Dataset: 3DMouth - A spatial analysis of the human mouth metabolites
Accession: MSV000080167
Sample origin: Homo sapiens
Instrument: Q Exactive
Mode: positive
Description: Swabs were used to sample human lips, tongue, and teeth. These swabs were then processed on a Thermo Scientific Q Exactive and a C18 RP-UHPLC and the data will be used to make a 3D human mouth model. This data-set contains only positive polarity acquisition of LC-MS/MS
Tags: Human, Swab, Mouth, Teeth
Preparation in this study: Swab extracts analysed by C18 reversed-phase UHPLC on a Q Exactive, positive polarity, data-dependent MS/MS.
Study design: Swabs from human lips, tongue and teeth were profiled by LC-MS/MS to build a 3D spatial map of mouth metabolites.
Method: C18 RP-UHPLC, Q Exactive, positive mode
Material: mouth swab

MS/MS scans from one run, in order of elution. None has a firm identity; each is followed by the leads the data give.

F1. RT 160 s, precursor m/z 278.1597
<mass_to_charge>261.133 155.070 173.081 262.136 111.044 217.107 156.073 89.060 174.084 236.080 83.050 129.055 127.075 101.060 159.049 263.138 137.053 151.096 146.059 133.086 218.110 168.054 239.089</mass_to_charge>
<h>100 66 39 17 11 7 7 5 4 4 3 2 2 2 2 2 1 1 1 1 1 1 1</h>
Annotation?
Tentatively 1,4,7,10-tetraoxacyclohexadecane-11,16-dione, O=C1CCCCC(=O)OCCOCCOCCO1 (C12H20O6, [M+NH4]+).
Peaks:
m/z 89.060 C4H9O2+
m/z 111.044 C6H7O2+
m/z 173.081 C8H13O4+
m/z 217.107 C10H17O5+ (C2H7NO lost)
m/z 261.133 C12H21O6+ (NH3 lost)
Candidates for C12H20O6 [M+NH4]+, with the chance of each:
1,4,7,10-tetraoxacyclohexadecane-11,16-dione, O=C1CCCCC(=O)OCCOCCOCCO1: 61%
other: 39%

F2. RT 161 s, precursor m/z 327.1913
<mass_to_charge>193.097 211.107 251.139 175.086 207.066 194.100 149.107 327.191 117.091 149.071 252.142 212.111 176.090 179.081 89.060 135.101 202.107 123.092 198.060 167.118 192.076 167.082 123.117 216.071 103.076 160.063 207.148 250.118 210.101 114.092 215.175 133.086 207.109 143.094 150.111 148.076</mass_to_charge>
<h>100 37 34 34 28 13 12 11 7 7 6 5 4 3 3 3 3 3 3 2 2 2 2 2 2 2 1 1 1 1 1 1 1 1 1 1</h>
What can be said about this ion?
Tentative formulas, best first: C16H27N2O5+ (74% of fragment height). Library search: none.

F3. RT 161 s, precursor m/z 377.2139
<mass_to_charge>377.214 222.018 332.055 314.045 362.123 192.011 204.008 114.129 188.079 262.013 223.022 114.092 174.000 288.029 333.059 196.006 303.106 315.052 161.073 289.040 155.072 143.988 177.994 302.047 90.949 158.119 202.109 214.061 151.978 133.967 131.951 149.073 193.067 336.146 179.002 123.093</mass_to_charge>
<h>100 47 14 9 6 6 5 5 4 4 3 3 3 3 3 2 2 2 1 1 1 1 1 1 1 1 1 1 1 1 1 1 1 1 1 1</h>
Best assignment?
The ion is C16H34NaO8+. This ion alone may not settle the call.

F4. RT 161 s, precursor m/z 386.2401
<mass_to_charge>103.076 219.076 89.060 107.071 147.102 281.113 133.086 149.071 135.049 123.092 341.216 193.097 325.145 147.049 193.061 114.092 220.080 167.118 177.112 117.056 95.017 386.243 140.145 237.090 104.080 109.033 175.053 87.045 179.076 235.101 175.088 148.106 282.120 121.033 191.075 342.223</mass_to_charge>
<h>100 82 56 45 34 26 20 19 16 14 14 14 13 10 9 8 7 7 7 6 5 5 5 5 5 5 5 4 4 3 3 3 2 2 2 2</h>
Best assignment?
Best ion formula, uncertain: C16H36NO9+.
Peaks:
m/z 87.045 C4H7O2+
m/z 89.060 C4H9O2+
m/z 103.076 C5H11O2+
m/z 107.071 C4H11O3+
m/z 117.056 C5H9O3+
m/z 133.086 C6H13O3+
m/z 147.102 C7H15O3+
m/z 177.112 C8H17O4+
m/z 341.216 C15H33O8+ (CH3NO lost)
m/z 386.243 C16H36NO9+ precursor
Candidates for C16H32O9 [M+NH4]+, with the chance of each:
COCCOCCOCCOCCOCCOCCOCCC(=O)O: 10%
COCCOCCOCCOCCOCCOCCOCCOC=O: 5%
other: 85%

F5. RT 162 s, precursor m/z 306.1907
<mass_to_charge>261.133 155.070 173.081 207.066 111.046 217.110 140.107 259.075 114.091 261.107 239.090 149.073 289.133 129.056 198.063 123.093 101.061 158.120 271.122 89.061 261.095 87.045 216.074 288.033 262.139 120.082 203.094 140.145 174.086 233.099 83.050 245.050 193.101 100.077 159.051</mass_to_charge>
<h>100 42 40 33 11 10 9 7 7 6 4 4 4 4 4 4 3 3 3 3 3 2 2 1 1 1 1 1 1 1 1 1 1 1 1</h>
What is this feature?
Best ion formula, uncertain: C15H24N5O2+. This ion alone may not settle the call.
Peaks:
m/z 111.046 C6H7O2+
m/z 114.091 C6H12NO+
m/z 140.107 C8H14NO+
m/z 149.073 C8H9N2O+
m/z 173.081 C9H9N4+
m/z 217.110 C11H13N4O+ (C4H11NO lost)
m/z 261.133 C13H17N4O2+ (C2H7N lost)

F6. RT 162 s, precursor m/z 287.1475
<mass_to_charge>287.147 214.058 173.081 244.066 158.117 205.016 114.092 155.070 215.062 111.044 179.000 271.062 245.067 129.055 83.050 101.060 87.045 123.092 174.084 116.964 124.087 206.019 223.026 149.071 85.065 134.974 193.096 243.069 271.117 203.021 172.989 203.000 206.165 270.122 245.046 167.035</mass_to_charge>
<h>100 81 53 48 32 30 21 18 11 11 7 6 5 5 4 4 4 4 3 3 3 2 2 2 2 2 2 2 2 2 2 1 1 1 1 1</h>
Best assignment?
Best ion formula, uncertain: C13H20N4NaO2+. This ion alone may not settle the call.
Peaks:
m/z 83.050 C5H7O+
m/z 87.045 C4H7O2+
m/z 101.060 C5H9O2+
m/z 111.044 C6H7O2+
m/z 114.092 C6H12NO+
m/z 123.092 C7H11N2+
m/z 158.117 C8H16NO2+
m/z 173.081 C7H10N4Na+
m/z 214.058 C9H9N3NaO2+ (C4H11N lost)
m/z 287.147 C13H20N4NaO2+ precursor

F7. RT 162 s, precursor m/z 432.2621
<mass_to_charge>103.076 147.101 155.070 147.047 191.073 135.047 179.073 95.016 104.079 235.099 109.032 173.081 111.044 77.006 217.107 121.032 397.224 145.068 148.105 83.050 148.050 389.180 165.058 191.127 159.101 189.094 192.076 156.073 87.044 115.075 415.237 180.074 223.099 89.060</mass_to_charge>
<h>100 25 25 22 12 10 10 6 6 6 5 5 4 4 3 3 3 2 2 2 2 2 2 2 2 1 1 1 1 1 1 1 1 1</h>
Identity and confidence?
No formula scored well. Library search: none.

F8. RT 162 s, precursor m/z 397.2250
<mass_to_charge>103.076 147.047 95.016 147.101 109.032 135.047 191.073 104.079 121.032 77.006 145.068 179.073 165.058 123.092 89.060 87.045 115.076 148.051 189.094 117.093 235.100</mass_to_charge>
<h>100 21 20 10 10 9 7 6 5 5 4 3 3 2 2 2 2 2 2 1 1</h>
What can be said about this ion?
Tentative formulas, best first: C18H37O7S+ (92% of fragment height). The first would be C18H36O7S as [M+H]+. If C18H37O7S+: main product ions: 191.073 C8H15O3S+, 147.101 C7H15O3+, 147.047 C6H11O2S+, 135.047 C5H11O2S+, 121.032 C4H9O2S+, 109.032 C3H9O2S+, 103.076 C5H11O2+, 95.016 C2H7O2S+, 77.006 C2H5OS+. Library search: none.

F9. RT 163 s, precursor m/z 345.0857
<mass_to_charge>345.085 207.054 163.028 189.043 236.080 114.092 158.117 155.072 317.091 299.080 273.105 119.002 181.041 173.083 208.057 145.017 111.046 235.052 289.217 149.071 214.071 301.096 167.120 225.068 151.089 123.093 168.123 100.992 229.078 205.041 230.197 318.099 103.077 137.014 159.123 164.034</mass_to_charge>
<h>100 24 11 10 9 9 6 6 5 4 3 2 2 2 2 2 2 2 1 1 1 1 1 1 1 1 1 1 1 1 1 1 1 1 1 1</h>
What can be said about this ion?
Losses from the precursor: CO to 317.091, CH2O2 to 299.080. Small ions: 167.120 C9H15N2O+. Tentative formulas, best first: C12H17N4O6S+ (97% of fragment height); C14H18ClN2O6+ (90% of fragment height). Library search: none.

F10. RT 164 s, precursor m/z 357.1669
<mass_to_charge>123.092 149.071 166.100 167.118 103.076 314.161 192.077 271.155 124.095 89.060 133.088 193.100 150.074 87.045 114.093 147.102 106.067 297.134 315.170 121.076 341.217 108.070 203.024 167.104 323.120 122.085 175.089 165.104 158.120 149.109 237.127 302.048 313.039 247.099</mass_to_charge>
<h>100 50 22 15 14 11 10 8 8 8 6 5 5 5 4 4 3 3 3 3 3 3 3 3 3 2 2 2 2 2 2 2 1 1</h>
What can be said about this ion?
Best ion formula, uncertain: C17H21N6O3+.
Peaks:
m/z 87.045 C4H7O2+
m/z 103.076 C5H11O2+
m/z 114.093 C6H12NO+
m/z 123.092 C7H11N2+
m/z 149.071 C8H9N2O+
m/z 167.118 C9H15N2O+
m/z 192.077 C9H10N3O2+
m/z 314.161 C16H20N5O2+ (HNCO lost)

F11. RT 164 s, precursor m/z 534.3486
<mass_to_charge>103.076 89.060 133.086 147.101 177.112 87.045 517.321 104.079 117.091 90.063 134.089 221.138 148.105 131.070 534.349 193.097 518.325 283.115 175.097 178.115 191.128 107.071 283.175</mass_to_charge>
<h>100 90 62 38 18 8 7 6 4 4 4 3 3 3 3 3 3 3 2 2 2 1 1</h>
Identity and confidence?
[M+NH4]+ of C23H48O12, probably COCCOCCOCCOCCOCCOCCOCCOCCOCCOCCOCCO. Likely class: Organooxygen compounds.
Peaks:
m/z 87.045 C4H7O2+
m/z 89.060 C4H9O2+
m/z 103.076 C5H11O2+ (*CCOCCOC)
m/z 117.091 C6H13O2+
m/z 133.086 C6H13O3+
m/z 147.101 C7H15O3+ (*CCOCCOCCOC)
m/z 177.112 C8H17O4+
m/z 517.321 C23H49O12+ (NH3 lost)
m/z 534.349 C23H52NO12+ precursor
Candidates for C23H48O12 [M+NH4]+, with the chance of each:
COCCOCCOCCOCCOCCOCCOCCOCCOCCOCCOCCO: 77%
other: 23%

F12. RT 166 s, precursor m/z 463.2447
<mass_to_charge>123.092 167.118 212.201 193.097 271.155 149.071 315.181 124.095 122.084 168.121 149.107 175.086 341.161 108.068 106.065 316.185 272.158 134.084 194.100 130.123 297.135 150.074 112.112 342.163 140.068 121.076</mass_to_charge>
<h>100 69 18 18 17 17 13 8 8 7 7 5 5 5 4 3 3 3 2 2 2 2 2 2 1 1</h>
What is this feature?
Ion C25H31N6O3+, likely [M+H]+ of C25H30N6O3; structure open. Likely class: Benzene and substituted derivatives.
Peaks:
m/z 123.092 C7H11N2+
m/z 149.071 C8H9N2O+
m/z 149.107 C9H13N2+
m/z 167.118 C9H15N2O+
m/z 175.086 C10H11N2O+
m/z 193.097 C10H13N2O2+
m/z 315.181 C17H23N4O2+
m/z 341.161 C18H21N4O3+

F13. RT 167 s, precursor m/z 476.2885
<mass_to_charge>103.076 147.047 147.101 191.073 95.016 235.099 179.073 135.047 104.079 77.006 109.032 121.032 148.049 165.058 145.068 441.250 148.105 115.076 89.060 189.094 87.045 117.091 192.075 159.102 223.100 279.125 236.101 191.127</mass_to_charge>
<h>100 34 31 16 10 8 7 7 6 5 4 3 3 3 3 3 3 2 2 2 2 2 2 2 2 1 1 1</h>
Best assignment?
Best ion formula, uncertain: C20H46NO9S+.
Peaks:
m/z 77.006 C2H5OS+
m/z 95.016 C2H7O2S+
m/z 103.076 C5H11O2+
m/z 109.032 C3H9O2S+
m/z 135.047 C5H11O2S+
m/z 147.047 C6H11O2S+
m/z 147.101 C7H15O3+
m/z 179.073 C7H15O3S+

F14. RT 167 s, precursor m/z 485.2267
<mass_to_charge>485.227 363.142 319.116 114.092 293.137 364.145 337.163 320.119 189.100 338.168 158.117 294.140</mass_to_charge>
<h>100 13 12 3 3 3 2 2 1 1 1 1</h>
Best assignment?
Ion C25H30N6NaO3+, likely [M+Na]+ of C25H30N6O3; structure open.
Peaks:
m/z 114.092 C6H12NO+
m/z 158.117 C8H16NO2+
m/z 337.163 C17H22N4NaO2+
m/z 485.227 C25H30N6NaO3+ precursor

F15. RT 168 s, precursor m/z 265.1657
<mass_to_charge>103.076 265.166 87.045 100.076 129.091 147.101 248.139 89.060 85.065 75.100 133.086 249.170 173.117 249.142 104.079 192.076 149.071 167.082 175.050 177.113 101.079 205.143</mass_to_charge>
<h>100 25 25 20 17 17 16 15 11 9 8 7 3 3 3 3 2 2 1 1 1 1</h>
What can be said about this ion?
Best ion formula, uncertain: C13H21N4O2+. This scan alone may not settle the call.
Peaks:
m/z 85.065 C5H9O+
m/z 87.045 C4H7O2+
m/z 100.076 C5H10NO+
m/z 103.076 C5H11O2+
m/z 129.091 C7H13O2+
m/z 248.139 C13H18N3O2+ (NH3 lost)
m/z 265.166 C13H21N4O2+ precursor
